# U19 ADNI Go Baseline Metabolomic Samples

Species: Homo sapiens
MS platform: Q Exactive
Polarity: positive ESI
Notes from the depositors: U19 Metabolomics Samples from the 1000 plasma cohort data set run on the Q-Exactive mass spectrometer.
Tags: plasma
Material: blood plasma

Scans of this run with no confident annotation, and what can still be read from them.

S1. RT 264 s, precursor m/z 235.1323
strong (>30%): 107.049 [C7H7O+] 135.080 [C9H11O+]
medium (5-30%): 69.034 [C4H5O+] 71.050 [C4H7O+] 85.065 [C5H9O+] 90.977 98.919 108.053 110.101 113.060 [C6H9O2+] 126.972 128.954 136.083 147.080 [C10H11O+] 149.060 [C9H9O2+] 165.091 [C10H13O2+] 172.911 172.977 175.111 [C12H15O+] 235.132 [C14H19O3+ precursor]
Result: C14H19O3+; most likely C14H18O3 as [M+H]+. No structure assigned. Estimated probability 0.83.

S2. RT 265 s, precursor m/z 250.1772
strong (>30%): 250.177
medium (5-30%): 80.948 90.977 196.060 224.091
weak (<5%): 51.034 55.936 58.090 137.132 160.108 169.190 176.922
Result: The ion is C13H25NNaO2+. Another ion of the same compound would help confirm this.

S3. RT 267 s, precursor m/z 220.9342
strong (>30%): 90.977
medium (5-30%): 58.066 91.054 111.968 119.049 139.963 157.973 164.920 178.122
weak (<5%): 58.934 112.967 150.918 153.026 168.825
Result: Reads as inorganic or metal-containing ion. Estimated probability 0.80.

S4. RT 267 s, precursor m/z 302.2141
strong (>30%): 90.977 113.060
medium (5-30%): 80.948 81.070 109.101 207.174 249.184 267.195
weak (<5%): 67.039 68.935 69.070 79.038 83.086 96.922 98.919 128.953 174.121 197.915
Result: Fragments with one fitting formula: 113.060 C6H9O2+, 109.101 C8H13+, 81.070 C6H9+.

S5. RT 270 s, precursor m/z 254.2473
strong (>30%): 69.070 [C5H9+] 83.086 [C6H11+] 212.237 [C14H30N+] 254.247 [C16H32NO+ precursor]
medium (5-30%): 55.055 [C4H7+] 57.071 [C4H9+] 60.045 [C2H6NO+] 71.086 [C5H11+] 80.948 81.070 [C6H9+] 82.945 85.102 [C6H13+] 95.086 [C7H11+] 97.101 [C7H13+] 107.086 [C8H11+] 109.101 [C8H13+] 111.117 [C8H15+] 121.101 [C9H13+] 125.132 [C9H17+] 128.953 135.117 [C10H15+] 137.095 [C9H13O+] 191.180 [C14H23+] 195.211 [C14H27+] 209.117 213.241 219.174 237.185
Result: C16H32NO+; most likely C16H31NO as [M+H]+. No structure assigned. Estimated probability 0.77.

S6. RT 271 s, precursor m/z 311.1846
strong (>30%): 209.117 [C12H17O3+] 237.112 [C13H17O4+]
medium (5-30%): 57.071 [C4H9+] 80.948 90.977 107.967 137.096 [C9H13O+] 153.054 [C8H9O3+] 164.920 210.120 238.115 248.900 255.122 [C13H19O5+] 269.112 293.174 [C17H25O4+] 311.185 [C17H27O5+ precursor]
weak (<5%): 55.055 67.055 93.871 95.086 [C7H11+] 96.922 111.044 [C6H7O2+] 128.953 137.169 156.076 222.854 266.910 294.177
Result: C17H27O5+; most likely C17H26O5 as [M+H]+. No structure assigned. Estimated probability 0.77.

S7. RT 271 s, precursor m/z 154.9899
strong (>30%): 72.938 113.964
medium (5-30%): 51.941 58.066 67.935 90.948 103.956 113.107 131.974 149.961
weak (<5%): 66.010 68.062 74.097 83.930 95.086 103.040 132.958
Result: Reads as inorganic or metal-containing ion. Estimated probability 0.80.

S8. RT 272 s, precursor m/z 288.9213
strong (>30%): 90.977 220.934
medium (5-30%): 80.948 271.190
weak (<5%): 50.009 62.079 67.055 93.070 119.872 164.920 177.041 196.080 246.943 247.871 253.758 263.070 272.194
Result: Reads as inorganic or metal-containing ion. Estimated probability 0.80.

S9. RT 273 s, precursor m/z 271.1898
strong (>30%): 90.977 189.163 [C14H21+] 235.169 [C15H23O2+] 254.247 271.190 [C15H27O4+ precursor]
medium (5-30%): 67.055 [C5H7+] 69.070 [C5H9+] 80.948 81.070 [C6H9+] 83.086 [C6H11+] 93.070 [C7H9+] 95.086 [C7H11+] 97.065 [C6H9O+] 100.076 107.086 [C8H11+] 109.101 [C8H13+] 121.101 [C9H13+] 131.085 [C10H11+] 133.101 [C10H13+] 135.003 135.116 [C10H15+] 147.116 [C11H15+] 190.167 207.174 [C14H23O+] 217.158 [C15H21O+] 237.185 248.900 253.180 [C15H25O3+]
Result: C15H27O4+; most likely C15H26O4 as [M+H]+. No structure assigned. Estimated probability 0.74.

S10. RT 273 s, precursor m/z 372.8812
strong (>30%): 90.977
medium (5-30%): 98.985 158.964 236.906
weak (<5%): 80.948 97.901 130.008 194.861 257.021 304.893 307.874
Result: Reads as inorganic or metal-containing ion. Estimated probability 0.80.

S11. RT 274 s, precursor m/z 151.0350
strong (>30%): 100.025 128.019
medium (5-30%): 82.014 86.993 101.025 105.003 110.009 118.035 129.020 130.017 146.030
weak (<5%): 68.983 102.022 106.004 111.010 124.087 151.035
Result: Likely magnesium adduct ion: MgC5H7N2O2+. Estimated probability 0.79.

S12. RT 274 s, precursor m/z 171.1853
strong (>30%): 100.112 [C6H14N+]
medium (5-30%): 72.081 [C4H10N+] 89.071 101.116 128.143 [C8H18N+] 142.146 171.185 [C10H23N2+ precursor]
weak (<5%): 72.045 88.953 113.107 [C6H13N2+] 131.929 149.940
Result: C10H23N2+; most likely C10H22N2 as [M+H]+. No structure assigned. Estimated probability 0.89.
Chance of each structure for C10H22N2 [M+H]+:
  17% N,N,N',N'-tetraethylethene-1,2-diamine, CCN(C=CN(CC)CC)CC
  83% something else

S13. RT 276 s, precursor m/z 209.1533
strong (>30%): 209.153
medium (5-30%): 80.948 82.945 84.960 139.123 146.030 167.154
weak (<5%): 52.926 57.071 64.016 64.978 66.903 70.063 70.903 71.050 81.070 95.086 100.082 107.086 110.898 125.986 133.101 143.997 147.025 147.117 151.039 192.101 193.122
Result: The ion is C13H21O2+. A better scan would help confirm this.

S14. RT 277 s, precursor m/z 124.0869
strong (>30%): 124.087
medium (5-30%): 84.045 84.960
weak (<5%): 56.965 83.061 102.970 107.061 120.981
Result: Tentative composition C6H10N3+. This spectrum alone may not be enough to confirm it.

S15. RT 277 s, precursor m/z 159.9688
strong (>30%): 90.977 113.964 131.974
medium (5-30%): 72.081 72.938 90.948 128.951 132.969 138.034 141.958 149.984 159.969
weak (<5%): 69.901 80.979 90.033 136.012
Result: Reads as inorganic or metal-containing ion. Estimated probability 0.80.

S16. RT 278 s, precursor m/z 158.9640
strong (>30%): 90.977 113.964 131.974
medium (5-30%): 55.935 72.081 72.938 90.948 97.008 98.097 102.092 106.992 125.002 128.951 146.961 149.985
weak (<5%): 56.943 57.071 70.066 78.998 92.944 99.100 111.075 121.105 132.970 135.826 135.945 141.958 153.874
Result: Reads as inorganic or metal-containing ion. Estimated probability 0.80.

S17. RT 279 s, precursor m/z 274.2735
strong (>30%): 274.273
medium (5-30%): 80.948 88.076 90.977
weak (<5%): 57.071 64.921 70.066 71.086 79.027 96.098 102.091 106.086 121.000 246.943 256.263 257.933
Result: The ion is C16H36NO2+.

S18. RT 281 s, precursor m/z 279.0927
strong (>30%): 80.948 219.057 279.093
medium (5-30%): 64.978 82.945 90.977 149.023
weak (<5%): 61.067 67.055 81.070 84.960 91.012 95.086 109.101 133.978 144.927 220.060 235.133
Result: The ion is C18H16OP+. A better scan would help confirm this.

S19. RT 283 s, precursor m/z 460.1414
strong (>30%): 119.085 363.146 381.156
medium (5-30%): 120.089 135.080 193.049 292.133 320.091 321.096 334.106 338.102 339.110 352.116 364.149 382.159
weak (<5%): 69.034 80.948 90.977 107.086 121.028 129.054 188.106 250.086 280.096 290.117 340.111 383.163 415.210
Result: Fragments with one fitting formula: 135.080 C9H11O+, 119.085 C9H11+. Candidate ion formulas, none certain: C23H26NO7S+ 0.45.
